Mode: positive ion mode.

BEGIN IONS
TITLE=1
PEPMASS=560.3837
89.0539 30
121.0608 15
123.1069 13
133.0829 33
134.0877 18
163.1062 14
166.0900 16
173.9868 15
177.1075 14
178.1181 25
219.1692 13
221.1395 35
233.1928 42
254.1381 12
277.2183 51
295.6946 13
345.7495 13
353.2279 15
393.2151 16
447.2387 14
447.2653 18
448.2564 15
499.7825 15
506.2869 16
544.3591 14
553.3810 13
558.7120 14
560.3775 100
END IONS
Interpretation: Tentative composition C30H55O9+. What was isolated is the M+1 isotope of that ion. Retention time: 12.6 min.

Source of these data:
Sample origin: Citrus sinensis
MS platform: maXis 4G
Extract: ethanol (100%)
Material: leaf
Dataset: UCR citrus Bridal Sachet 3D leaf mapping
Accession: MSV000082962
